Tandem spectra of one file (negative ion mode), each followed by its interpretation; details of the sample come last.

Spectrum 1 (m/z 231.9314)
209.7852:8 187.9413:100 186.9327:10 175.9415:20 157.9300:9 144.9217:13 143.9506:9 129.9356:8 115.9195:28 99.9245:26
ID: Reads as inorganic or metal-containing ion. Elutes at 24.7 min. Energy setting: 21.5.

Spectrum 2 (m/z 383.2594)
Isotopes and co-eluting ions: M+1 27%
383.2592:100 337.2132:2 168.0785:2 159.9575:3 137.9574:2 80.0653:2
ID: Composition C25H35O3-; not identified further. A better scan would help confirm this. Elutes at 24.7 min. Energy setting: 21.5.

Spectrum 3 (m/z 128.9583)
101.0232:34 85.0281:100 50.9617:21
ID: Reads as inorganic or metal-containing ion. A better scan would help confirm this. The spectrum may be mixed. Elutes at 24.7 min. Energy setting: 21.5.

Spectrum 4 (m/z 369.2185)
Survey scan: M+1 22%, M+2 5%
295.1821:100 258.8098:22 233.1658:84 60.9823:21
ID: Composition C22H29N2O3-; not identified further. A better scan would help confirm this. Elutes at 24.8 min. Energy setting: 21.5.

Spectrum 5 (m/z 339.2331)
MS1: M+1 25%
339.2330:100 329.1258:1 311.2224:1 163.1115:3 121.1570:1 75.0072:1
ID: Best ion formula, uncertain: C23H31O2-. Elutes at 24.8 min. Energy setting: 21.5.

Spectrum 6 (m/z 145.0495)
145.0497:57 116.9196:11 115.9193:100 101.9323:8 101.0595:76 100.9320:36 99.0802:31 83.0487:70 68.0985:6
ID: Reads as inorganic or metal-containing ion. A better scan would help confirm this. The spectrum may be mixed. Elutes at 24.8 min. Energy setting: 21.5.

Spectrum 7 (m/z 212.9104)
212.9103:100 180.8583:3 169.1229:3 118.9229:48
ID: Reads as inorganic or metal-containing ion. A better scan would help confirm this. Elutes at 24.8 min. Energy setting: 21.5.

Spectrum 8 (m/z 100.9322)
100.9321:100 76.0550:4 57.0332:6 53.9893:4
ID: Reads as inorganic or metal-containing ion. A better scan would help confirm this. Elutes at 24.8 min. Energy setting: 21.5.

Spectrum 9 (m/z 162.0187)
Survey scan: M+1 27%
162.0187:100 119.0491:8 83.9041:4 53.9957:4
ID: Reads as inorganic or metal-containing ion. A better scan would help confirm this. Elutes at 24.8 min. Energy setting: 21.5.

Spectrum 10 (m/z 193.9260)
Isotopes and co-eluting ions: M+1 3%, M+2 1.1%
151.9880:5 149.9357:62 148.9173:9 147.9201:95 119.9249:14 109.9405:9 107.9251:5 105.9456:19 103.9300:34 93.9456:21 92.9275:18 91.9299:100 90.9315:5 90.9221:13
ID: Reads as inorganic or metal-containing ion. Elutes at 24.8 min. Energy setting: 21.5.

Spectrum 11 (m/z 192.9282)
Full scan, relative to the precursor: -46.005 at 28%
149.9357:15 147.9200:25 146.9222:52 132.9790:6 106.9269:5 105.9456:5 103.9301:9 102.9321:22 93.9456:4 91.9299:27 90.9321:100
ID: Reads as inorganic or metal-containing ion. Elutes at 24.8 min. Energy setting: 21.5.

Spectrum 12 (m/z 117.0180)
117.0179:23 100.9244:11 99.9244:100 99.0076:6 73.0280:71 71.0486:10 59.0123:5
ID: Reads as inorganic or metal-containing ion. The spectrum may be mixed. Elutes at 24.8 min. Energy setting: 21.5.

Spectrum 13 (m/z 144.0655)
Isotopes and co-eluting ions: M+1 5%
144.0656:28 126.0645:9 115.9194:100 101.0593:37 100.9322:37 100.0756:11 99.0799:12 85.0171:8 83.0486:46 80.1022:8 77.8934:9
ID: Reads as inorganic or metal-containing ion. Elutes at 24.8 min. Energy setting: 21.5.

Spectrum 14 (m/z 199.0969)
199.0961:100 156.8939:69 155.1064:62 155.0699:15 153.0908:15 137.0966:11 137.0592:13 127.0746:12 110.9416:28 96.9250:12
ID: Precursor loses CO2 to 155.1064. The spectrum may be mixed. Elutes at 24.8 min. Energy setting: 21.5.

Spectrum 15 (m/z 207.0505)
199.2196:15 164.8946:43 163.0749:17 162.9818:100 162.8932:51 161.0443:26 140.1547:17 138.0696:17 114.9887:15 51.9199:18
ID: Reads as inorganic or metal-containing ion. The spectrum may be mixed. Elutes at 24.8 min. Energy setting: 21.5.

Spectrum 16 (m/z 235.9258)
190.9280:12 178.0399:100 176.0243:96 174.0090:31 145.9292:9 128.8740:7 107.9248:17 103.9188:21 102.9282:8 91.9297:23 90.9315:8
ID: Reads as inorganic or metal-containing ion. A better scan would help confirm this. The spectrum may be mixed. Elutes at 24.8 min. Energy setting: 21.5.

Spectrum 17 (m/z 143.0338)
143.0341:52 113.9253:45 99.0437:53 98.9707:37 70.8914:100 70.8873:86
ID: Reads as inorganic or metal-containing ion. A better scan would help confirm this. The spectrum may be mixed. Elutes at 24.8 min. Energy setting: 21.5.

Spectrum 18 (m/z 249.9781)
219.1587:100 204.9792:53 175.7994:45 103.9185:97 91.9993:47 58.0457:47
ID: Reads as inorganic or metal-containing ion. A better scan would help confirm this. The spectrum may be mixed. Elutes at 24.8 min. Energy setting: 21.5.

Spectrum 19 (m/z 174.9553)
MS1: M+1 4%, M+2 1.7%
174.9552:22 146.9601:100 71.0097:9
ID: Reads as inorganic or metal-containing ion. Elutes at 24.8 min. Energy setting: 21.5.

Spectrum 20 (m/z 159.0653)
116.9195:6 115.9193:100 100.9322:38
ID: Reads as inorganic or metal-containing ion. The spectrum may be mixed. Elutes at 24.8 min. Energy setting: 21.5.

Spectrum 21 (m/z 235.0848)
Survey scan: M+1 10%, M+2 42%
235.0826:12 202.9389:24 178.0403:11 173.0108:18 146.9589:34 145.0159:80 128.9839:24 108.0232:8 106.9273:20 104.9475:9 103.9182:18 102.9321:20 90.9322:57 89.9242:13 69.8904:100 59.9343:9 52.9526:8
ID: Reads as inorganic or metal-containing ion. A better scan would help confirm this. Elutes at 24.8 min. Energy setting: 21.5.

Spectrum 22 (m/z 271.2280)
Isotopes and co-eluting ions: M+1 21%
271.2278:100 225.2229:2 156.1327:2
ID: Composition C16H31O3-; not identified further. A better scan would help confirm this. Elutes at 24.8 min. Energy setting: 21.5.

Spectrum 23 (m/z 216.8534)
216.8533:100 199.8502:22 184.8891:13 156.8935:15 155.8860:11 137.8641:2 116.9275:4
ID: Reads as inorganic or metal-containing ion. Elutes at 24.8 min. Energy setting: 21.5.

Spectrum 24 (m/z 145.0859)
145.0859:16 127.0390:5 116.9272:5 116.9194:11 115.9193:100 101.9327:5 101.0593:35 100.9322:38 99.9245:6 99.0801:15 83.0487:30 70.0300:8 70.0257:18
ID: No confident match or formula. The spectrum may be mixed. Elutes at 24.8 min. Energy setting: 21.5.

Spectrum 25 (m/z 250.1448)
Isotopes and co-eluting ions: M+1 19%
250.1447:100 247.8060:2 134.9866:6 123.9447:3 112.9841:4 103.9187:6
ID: Reads as inorganic or metal-containing ion. Elutes at 24.8 min. Energy setting: 21.5.

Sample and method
Species: Solanum lycopersicum
Instrument: Thermo Q Exactive Plus Orbitrap
Preparation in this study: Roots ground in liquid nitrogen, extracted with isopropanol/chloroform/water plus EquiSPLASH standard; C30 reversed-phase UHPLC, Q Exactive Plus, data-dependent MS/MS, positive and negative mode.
Treatment: hypoxia (48 h waterlogging)
Extract: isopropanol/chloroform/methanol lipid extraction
Strain: Moneymaker
Material: roots
Method: C30 reversed phase, negative mode
Study: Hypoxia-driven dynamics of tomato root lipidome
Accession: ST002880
